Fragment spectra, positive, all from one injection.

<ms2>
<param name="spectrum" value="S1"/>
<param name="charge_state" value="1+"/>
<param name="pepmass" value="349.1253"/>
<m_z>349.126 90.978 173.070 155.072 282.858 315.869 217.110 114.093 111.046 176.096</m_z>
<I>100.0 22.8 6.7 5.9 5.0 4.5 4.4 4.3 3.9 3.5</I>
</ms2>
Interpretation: Small ions: 114.093 C6H12NO+, 111.046 C6H7O2+. No formula scored well. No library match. Retention 267 s.

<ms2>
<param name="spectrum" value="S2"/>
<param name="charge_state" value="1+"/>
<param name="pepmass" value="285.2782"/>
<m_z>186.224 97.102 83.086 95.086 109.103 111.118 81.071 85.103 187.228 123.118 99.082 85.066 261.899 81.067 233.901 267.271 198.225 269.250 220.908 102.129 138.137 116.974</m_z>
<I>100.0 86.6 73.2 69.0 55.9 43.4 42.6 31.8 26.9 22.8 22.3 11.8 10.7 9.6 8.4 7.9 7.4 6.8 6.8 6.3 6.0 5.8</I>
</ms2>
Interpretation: Likely formula C18H36O2 ([M+H]+, ion C18H37O2+). Retention 437 s.
Peak assignments: 81.071: C6H9+ | 83.086: C6H11+ | 85.066: C5H9O+ | 85.103: C6H13+ | 95.086: C7H11+ (C11H26O2 lost) | 97.102: C7H13+ (C11H24O2 lost) | 99.082: C6H11O+ (C12H26O lost) | 109.103: C8H13+ (C10H24O2 lost) | 111.118: C8H15+ (C10H22O2 lost) | 123.118: C9H15+ (C9H22O2 lost) | 267.271: C18H35O+ (H2O lost) | 269.250: C17H33O2+ (CH4 lost)

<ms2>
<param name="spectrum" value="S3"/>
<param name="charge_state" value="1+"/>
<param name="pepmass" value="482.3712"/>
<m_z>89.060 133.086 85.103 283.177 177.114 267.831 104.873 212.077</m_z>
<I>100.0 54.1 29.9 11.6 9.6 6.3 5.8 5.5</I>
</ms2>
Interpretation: Likely formula C24H48O8 ([M+NH4]+, ion C24H52NO8+). Class: Carboxylic acids and derivatives. Retention 458 s.
Peak assignments: 85.103: C6H13+ | 89.060: C4H9O2+ | 133.086: C6H13O3+ | 177.114: C8H17O4+ | 212.077: C6H14NO7+ | 283.177: C12H27O7+ (C12H25NO lost)

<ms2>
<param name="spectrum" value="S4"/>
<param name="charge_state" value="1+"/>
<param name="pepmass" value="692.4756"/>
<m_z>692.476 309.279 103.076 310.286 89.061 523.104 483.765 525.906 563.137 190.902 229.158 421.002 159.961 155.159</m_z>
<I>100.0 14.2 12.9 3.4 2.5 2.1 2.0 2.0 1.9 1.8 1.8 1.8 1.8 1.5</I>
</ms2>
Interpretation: Small ions: 89.061 C4H9O2+. Commonly read as 89.061 (polyethylene glycol unit), though other structures fit. Tentative formulas, best first: C39H66NO9+ (score 0.13, explains 53%). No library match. Retention 601 s.

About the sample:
Instrument: Q Exactive
Preparation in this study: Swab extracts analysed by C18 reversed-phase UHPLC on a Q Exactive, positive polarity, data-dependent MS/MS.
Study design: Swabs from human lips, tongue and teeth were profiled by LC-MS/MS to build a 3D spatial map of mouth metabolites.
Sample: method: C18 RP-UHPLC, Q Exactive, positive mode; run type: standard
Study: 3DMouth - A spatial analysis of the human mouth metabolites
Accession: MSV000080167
